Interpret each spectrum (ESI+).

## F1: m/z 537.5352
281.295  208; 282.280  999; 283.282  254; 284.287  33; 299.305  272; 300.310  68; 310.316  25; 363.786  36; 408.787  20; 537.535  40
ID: Tentatively N-[2-(hexadecanoylamino)ethyl]hexadecanamide, CCCCCCCCCCCCCCCC(=O)NCCNC(=O)CCCCCCCCCCCCCCC or a related isomer (C34H68N2O2, [M+H]+). Class: Fatty Acyls. RT = 11.5 min.
Possible structures for C34H68N2O2 [M+H]+ (probability): N-[2-(hexadecanoylamino)ethyl]hexadecanamide, CCCCCCCCCCCCCCCC(=O)NCCNC(=O)CCCCCCCCCCCCCCC (68%) | other (32%)
Annotated peaks: 537.535 precursor | 299.305 C18H39N2O+ | 282.280 C18H36NO+ | 281.295 C18H37N2+

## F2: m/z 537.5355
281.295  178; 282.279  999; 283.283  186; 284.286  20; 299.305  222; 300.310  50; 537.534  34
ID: Tentatively N-[2-(hexadecanoylamino)ethyl]hexadecanamide, CCCCCCCCCCCCCCCC(=O)NCCNC(=O)CCCCCCCCCCCCCCC or a related isomer (C34H68N2O2, [M+H]+). Class: Fatty Acyls. RT = 11.6 min.
Possible structures for C34H68N2O2 [M+H]+ (probability): N-[2-(hexadecanoylamino)ethyl]hexadecanamide, CCCCCCCCCCCCCCCC(=O)NCCNC(=O)CCCCCCCCCCCCCCC (68%) | other (32%)
Annotated peaks: 537.534 precursor | 299.305 C18H39N2O+ | 282.279 C18H36NO+ | 281.295 C18H37N2+

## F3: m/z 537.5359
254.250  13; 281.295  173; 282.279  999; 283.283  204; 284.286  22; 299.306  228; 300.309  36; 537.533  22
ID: Tentatively N-[2-(hexadecanoylamino)ethyl]hexadecanamide, CCCCCCCCCCCCCCCC(=O)NCCNC(=O)CCCCCCCCCCCCCCC or a related isomer (C34H68N2O2, [M+H]+). Class: Fatty Acyls. RT = 11.6 min.
Possible structures for C34H68N2O2 [M+H]+ (probability): N-[2-(hexadecanoylamino)ethyl]hexadecanamide, CCCCCCCCCCCCCCCC(=O)NCCNC(=O)CCCCCCCCCCCCCCC (68%) | other (32%)
Annotated peaks: 537.533 precursor | 299.306 C18H39N2O+ | 282.279 C18H36NO+ | 281.295 C18H37N2+

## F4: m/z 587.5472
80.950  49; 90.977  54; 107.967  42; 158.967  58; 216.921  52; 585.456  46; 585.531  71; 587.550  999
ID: Reads as inorganic or metal-containing ion. RT = 11.7 min

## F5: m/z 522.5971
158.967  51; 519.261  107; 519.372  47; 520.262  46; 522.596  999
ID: Ion formula probably C36H76N+. This scan alone may not settle the call. RT = 11.7 min

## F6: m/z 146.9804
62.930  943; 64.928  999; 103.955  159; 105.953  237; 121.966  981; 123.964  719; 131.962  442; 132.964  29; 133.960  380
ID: Reads as inorganic or metal-containing ion. RT = 12.0 min

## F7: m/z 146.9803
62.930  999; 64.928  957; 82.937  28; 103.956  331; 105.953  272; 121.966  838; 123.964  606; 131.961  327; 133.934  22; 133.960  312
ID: Reads as inorganic or metal-containing ion. RT = 12.0 min

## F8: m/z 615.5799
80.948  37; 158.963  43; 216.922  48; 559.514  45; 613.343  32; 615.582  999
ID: The ion is C38H76N2NaO2+. This ion alone may not settle the call. RT = 12.0 min

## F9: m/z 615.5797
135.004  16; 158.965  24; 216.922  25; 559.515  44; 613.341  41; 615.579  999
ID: The ion is C38H76N2NaO2+. This ion alone may not settle the call. RT = 12.0 min

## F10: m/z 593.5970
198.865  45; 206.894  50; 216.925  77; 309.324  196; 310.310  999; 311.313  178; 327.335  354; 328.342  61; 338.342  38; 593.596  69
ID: Ion formula probably C38H77N2O2+. The call may need more than this one scan. RT = 12.1 min.
Possible structures for C38H76N2O2 [M+H]+ (probability): CCCCCCCCCCCCCCCCCC(=O)NCCNC(=O)CCCCCCCCCCCCCCCCC (52%) | N-(2-aminoethyl)-N-octadecanoyloctadecanamide, CCCCCCCCCCCCCCCCCC(=O)N(CCN)C(=O)CCCCCCCCCCCCCCCCC (3%) | other (45%)
Annotated peaks: 593.596 precursor | 310.310 C20H40NO+

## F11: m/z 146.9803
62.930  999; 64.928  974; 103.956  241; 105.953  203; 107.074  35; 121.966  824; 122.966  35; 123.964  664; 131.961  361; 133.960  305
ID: Reads as inorganic or metal-containing ion. RT = 12.1 min

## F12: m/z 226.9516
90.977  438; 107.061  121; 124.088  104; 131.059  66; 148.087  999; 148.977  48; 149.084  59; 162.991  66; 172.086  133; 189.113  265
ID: Reads as inorganic or metal-containing ion. This scan alone may not settle the call. RT = 12.2 min

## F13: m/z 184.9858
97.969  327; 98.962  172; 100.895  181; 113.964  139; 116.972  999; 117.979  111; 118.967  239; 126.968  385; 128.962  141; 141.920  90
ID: Reads as inorganic or metal-containing ion. RT = 12.2 min

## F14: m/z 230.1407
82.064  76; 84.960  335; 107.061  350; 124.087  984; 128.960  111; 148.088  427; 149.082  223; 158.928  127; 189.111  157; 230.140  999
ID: Ion formula probably C12H16N5+. This scan alone may not settle the call. RT = 12.3 min.
Annotated peaks: 230.140 precursor | 149.082 C7H9N4+ (loss of C5H7N) | 148.088 C8H10N3+ (loss of C4H6N2) | 124.087 C6H10N3+ (loss of C6H6N2) | 107.061 C6H7N2+ (loss of C6H9N3)

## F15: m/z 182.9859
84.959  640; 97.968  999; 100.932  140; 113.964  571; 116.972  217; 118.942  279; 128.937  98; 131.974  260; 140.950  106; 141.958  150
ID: Reads as inorganic or metal-containing ion. RT = 12.3 min

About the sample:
Source: Acinonyx jubatus
MS platform: maXis
Method: C18 UHPLC, maXis Q-TOF, positive mode
Extract: 50% methanol
Material: feces
Treatment: diet transition phase 2
Data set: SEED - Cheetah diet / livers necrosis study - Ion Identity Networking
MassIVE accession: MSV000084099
